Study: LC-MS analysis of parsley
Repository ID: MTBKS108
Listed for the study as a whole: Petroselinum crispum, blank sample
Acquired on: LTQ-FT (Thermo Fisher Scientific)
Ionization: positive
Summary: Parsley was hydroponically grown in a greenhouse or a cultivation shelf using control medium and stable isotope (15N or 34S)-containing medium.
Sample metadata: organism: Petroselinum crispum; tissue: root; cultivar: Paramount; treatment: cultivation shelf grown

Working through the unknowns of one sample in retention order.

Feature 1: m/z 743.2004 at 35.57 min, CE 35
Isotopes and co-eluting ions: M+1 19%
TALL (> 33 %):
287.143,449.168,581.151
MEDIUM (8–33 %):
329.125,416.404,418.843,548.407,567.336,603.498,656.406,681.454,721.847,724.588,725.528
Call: Candidate ion formulas, none certain: C26H40N4O19P+ (score 0.10, explains 42%).

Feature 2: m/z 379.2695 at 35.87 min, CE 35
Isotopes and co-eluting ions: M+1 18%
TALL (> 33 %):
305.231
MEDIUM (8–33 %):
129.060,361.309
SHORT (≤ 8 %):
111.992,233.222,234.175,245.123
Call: Candidate ion formulas, none certain: C19H39O7+ (score 0.42, explains 36%).

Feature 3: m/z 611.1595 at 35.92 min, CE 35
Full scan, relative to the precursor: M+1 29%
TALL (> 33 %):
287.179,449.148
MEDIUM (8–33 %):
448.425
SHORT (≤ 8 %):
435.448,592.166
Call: Best ion formula, uncertain: C27H31O16+. A better scan would help confirm this.

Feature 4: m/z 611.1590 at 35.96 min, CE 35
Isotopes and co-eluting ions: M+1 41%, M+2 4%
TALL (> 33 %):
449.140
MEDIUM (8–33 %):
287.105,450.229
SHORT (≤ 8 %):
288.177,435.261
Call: Composition C27H31O16+; not identified further. A better scan would help confirm this. Some main peaks are unassigned, so the spectrum may be mixed.

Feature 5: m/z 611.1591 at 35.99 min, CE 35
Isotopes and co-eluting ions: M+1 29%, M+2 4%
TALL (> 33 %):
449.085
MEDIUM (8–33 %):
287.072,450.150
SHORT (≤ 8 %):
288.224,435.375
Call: Composition C27H31O16+; not identified further. A better scan would help confirm this.
Annotated peaks: m/z 449.085 C24H17O9+

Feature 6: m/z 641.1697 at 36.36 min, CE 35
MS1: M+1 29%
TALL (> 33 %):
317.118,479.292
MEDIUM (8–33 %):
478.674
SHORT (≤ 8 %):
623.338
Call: Best ion formula, uncertain: C28H33O17+. A better scan would help confirm this. Some main peaks are unassigned, so the spectrum may be mixed.

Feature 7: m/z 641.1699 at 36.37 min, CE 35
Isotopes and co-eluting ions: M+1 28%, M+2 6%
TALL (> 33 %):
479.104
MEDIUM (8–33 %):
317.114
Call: Best ion formula, uncertain: C28H33O17+. A better scan would help confirm this.
Annotated peaks: m/z 479.104 C18H23O15+

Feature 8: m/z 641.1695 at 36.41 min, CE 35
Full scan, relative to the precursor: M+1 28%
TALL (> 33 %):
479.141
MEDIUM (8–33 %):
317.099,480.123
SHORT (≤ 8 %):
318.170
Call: Composition C28H33O17+; not identified further. A better scan would help confirm this.
Annotated peaks: m/z 479.141 C19H27O14+
Possible structures for C28H33O17 [M]+ (probability): 24% Petunidin 3,5-O-diglucoside, COc1cc(-c2[o+]c3cc(O)cc(OC4OC(CO)C(O)C(O)C4O)c3cc2OC2OC(CO)C(O)C(O)C2O)cc(O)c1O; 3% COc1cc(-c2[o+]c3cc(OC4OC(CO)C(O)C(O)C4O)cc(O)c3cc2OC2OC(CO)C(O)C(O)C2O)cc(O)c1O; 73% none of these
